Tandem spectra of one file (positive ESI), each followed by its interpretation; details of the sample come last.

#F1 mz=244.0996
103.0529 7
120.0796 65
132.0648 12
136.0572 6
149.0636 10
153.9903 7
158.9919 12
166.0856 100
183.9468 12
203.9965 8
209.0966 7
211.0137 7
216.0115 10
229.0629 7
Small ions: 132.0648 C5H10NO3+. Formula candidates: C11H18NO3S+ (score 0.31, explains 44%). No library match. Retention time: 1.1 min.

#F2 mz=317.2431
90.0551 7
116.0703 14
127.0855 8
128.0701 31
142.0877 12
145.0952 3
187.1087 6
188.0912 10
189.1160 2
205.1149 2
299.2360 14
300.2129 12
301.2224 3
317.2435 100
Ion C16H33N2O4+, likely [M+H]+ of C16H32N2O4; structure open. Retention time: 2.4 min.
Structure candidates for C16H32N2O4 [M+H]+, most likely first: CC(C)(C)OC(=O)CCN(CCN)CCC(=O)OC(C)(C)C (20%); something else (80%)
Annotated peaks: 317.2435 C16H33N2O4+ precursor; 188.0912 C8H14NO4+; 128.0701 C6H10NO2+; 127.0855 C6H11N2O+; 116.0703 C5H10NO2+; 90.0551 C3H8NO2+

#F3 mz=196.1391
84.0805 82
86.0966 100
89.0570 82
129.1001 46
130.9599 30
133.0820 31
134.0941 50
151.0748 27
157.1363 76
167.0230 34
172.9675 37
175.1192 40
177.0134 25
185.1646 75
Formula: undetermined. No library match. Retention time: 1.7 min.

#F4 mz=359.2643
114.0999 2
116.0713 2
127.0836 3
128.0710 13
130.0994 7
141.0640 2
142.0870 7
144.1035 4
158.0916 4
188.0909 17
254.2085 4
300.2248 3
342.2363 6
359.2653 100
Precursor loses NH3 to 342.2363. Small ions: 128.0710 C6H10NO2+, 116.0713 C5H10NO2+. Formula: undetermined. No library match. Retention time: 2.5 min.

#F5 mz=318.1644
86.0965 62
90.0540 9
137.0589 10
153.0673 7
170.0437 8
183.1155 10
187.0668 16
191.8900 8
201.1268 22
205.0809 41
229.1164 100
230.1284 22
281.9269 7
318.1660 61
Best ion formula, uncertain: C13H24N3O6+. Retention time: 1.7 min.
Structure candidates for C13H23N3O6 [M+H]+, most likely first: Leu-Asp-Ala, CC(C)CC(N)C(=O)NC(CC(=O)O)C(=O)NC(C)C(=O)O (19%); Ile-Asp-Ala, CCC(C)C(N)C(=O)NC(CC(=O)O)C(=O)NC(C)C(=O)O (9%); COC(=O)CNC(=O)C(CC(=O)O)NC(=O)C(N)CC(C)C (in silico) (3%); something else (69%)
Annotated peaks: 318.1660 C13H24N3O6+ precursor; 229.1164 C10H17N2O4+ loss of C3H7NO2; 205.0809 C7H13N2O5+; 170.0437 C7H8NO4+; 137.0589 C8H9O2+; 90.0540 C3H8NO2+; 86.0965 C5H12N+

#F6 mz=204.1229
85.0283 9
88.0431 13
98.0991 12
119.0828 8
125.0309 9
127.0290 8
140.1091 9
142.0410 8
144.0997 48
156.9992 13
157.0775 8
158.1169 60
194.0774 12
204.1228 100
Composition C9H18NO4+; not identified further. Retention time: 0.7 min.

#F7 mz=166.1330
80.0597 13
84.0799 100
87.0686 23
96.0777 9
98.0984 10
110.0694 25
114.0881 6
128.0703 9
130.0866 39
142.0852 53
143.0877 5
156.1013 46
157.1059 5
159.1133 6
Best ion formula, uncertain: C9H16N3+. Much of the strong signal is not assigned to this ion. Retention time: 2.4 min.

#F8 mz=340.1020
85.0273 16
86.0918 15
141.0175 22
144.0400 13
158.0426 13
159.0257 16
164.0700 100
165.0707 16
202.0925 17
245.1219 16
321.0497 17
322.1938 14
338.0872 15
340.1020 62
Best ion formula, uncertain: C15H18NO8+. Retention time: 2.1 min.

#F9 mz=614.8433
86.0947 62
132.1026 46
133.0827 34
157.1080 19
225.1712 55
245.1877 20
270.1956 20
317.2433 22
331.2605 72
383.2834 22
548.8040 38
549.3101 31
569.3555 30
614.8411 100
Formula: undetermined. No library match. Retention time: 2.4 min.

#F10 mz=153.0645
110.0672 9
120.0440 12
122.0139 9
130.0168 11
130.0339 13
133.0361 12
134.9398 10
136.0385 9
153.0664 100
Best ion formula, uncertain: C7H9N2O2+. A better scan would help confirm this. Retention time: 0.8 min.

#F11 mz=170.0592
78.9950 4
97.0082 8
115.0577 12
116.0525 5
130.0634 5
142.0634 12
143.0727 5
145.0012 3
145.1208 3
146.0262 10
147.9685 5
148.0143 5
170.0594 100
Best ion formula, uncertain: C11H8NO+. Another ion of the same compound would help confirm this. Retention time: 1.8 min.

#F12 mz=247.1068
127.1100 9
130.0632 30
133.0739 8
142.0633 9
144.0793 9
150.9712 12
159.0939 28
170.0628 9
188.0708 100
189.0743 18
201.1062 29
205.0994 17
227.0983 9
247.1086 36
Tentatively N-Acetyltryptophan, CC(=O)NC(Cc1c[nH]c2ccccc12)C(=O)O or a related isomer (C13H14N2O3, [M+H]+). Retention time: 2.3 min.

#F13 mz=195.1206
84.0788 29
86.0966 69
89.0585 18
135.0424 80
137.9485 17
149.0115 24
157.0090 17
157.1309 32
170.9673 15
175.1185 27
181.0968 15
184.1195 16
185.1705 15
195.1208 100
Small ions: 89.0585 C4H9O2+, 86.0966 C5H12N+. Formula: undetermined. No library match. Retention time: 1.7 min.

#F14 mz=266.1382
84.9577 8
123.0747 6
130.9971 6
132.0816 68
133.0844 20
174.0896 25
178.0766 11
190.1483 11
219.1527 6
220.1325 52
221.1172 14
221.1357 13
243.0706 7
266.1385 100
Composition C14H20NO4+; not identified further. Retention time: 2.1 min.

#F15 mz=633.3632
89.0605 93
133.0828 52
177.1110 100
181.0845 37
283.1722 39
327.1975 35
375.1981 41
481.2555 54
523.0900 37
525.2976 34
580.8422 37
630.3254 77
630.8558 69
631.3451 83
Best ion formula, uncertain: C35H53O10+. Retention time: 2.4 min.

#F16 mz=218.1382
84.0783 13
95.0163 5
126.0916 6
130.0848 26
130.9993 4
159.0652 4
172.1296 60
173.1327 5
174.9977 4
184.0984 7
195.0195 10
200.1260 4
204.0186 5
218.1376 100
Composition C10H20NO4+; not identified further. Retention time: 1.7 min.

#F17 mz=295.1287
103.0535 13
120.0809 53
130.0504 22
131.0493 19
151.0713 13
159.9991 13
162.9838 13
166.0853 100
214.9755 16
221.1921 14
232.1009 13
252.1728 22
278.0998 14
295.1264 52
[M+H]+ of C14H18N2O5; best candidate, uncertain: Glutamylphenylalanine, NC(CCC(=O)NC(Cc1ccccc1)C(=O)O)C(=O)O. Retention time: 1.9 min.
Structure candidates for C14H18N2O5 [M+H]+, most likely first: Glutamylphenylalanine, NC(CCC(=O)NC(Cc1ccccc1)C(=O)O)C(=O)O (58%); something else (42%)
Annotated peaks: 295.1264 C14H19N2O5+ precursor; 278.0998 C14H16NO5+ loss of NH3; 166.0853 C9H12NO2+; 151.0713 C4H11N2O4+; 131.0493 C9H7O+; 130.0504 C5H8NO3+; 120.0809 C8H10N+; 103.0535 C8H7+

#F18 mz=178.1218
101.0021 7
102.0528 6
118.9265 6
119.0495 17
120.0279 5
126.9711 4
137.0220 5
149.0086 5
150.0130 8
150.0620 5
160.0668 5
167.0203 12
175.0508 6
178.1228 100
Composition C11H16NO+; not identified further. A better scan would help confirm this. Retention time: 1.7 min.

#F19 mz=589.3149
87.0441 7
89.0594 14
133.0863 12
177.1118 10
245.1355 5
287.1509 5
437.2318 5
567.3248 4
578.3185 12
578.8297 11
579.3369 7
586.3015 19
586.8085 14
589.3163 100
Small ions: 89.0594 C4H9O2+, 87.0441 C4H7O2+. Formula: undetermined. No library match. Retention time: 2.3 min.

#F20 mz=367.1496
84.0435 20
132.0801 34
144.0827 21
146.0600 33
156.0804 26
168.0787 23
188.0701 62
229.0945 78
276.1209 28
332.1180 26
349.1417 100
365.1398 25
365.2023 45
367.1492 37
Ion C17H23N2O7+, likely [M+H]+ of C17H22N2O7; structure open. A better scan would help confirm this. Retention time: 1.8 min.
Structure candidates for C17H22N2O7 [M+H]+, most likely first: 1-beta-D-Glucopyranosyl-L-tryptophan, NC(Cc1cn(C2OC(CO)C(O)C(O)C2O)c2ccccc12)C(=O)O (28%); N-(1-Deoxy-1-fructosyl)tryptophan, O=C(O)C(Cc1c[nH]c2ccccc12)NCC1(O)OC(CO)C(O)C1O (3%); something else (69%)
Annotated peaks: 367.1492 C17H23N2O7+ precursor; 276.1209 C15H18NO4+ loss of C2H5NO3; 229.0945 C13H13N2O2+; 188.0701 C11H10NO2+; 168.0787 C12H10N+; 156.0804 C11H10N+; 146.0600 C9H8NO+; 132.0801 C9H10N+; 84.0435 C4H6NO+

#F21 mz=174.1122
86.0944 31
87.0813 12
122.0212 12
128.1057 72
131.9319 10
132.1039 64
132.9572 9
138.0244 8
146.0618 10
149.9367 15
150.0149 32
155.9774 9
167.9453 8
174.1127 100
Best ion formula, uncertain: C8H16NO3+. This spectrum alone may not be enough to confirm it. Retention time: 2.1 min.

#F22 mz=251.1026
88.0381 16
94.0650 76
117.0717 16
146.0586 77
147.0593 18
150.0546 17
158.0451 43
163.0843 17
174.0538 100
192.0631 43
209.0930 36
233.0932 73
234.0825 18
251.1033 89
Likely 2-acetamido-4-(2-aminophenyl)-4-oxobutanoic acid, CC(=O)NC(CC(=O)c1ccccc1N)C(=O)O (C12H14N2O4, [M+H]+). Retention time: 2.1 min.
Structure candidates for C12H14N2O4 [M+H]+, most likely first: 2-acetamido-4-(2-aminophenyl)-4-oxobutanoic acid, CC(=O)NC(CC(=O)c1ccccc1N)C(=O)O (76%); 2-acetamido-4-anilino-4-oxobutanoic acid, CC(=O)NC(CC(=O)Nc1ccccc1)C(=O)O (4%); something else (20%)
Annotated peaks: 251.1033 C12H15N2O4+ precursor; 174.0538 C10H8NO2+ loss of C2H7NO2; 158.0451 C6H8NO4+ loss of C6H7N; 150.0546 C8H8NO2+; 146.0586 C9H8NO+; 94.0650 C6H8N+; 88.0381 C3H6NO2+

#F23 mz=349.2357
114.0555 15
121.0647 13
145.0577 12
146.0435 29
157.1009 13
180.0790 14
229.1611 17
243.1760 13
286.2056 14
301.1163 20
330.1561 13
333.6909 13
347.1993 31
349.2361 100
Best ion formula, uncertain: C21H33O4+. Retention time: 2.6 min.

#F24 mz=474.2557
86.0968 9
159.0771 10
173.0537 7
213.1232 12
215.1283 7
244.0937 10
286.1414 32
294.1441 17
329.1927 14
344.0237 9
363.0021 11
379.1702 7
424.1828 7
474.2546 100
Small ions: 173.0537 C6H9N2O4+, 86.0968 C5H12N+. Formula: undetermined. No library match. Retention time: 1.9 min.

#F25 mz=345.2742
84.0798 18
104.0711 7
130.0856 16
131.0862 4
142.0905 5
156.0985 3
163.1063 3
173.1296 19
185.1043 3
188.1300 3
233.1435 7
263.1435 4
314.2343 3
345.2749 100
Composition C18H37N2O4+; not identified further. A better scan would help confirm this. Retention time: 2.5 min.

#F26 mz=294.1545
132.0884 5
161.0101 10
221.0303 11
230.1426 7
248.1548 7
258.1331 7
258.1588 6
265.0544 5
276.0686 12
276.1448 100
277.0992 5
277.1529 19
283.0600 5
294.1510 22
Ion C12H24NO7+, likely [M+H]+ of C12H23NO7; structure open. A better scan would help confirm this. Retention time: 0.6 min.
Annotated peaks: 294.1510 C12H24NO7+ precursor; 276.1448 C12H22NO6+ loss of H2O; 258.1331 C12H20NO5+ loss of 2 H2O

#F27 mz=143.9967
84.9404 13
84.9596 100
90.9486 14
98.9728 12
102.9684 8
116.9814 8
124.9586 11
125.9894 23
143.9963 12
Likely inorganic or metal-containing ion. Retention time: 1.0 min.

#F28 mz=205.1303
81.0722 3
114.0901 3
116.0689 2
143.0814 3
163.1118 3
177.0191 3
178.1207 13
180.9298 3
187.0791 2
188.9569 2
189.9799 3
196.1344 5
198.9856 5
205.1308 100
Composition C10H18N2NaO+; not identified further. Another ion of the same compound would help confirm this. Retention time: 2.5 min.

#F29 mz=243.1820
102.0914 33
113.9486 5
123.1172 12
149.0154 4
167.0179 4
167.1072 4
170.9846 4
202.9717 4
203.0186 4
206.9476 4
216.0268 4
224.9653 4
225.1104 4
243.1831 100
Small ions: 123.1172 C9H15+, 102.0914 C5H12NO+. Formula: undetermined. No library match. Retention time: 1.9 min.

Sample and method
Sample origin: Mus musculus
Acquired on: maXis
Health: autism spectrum disorder model
Project: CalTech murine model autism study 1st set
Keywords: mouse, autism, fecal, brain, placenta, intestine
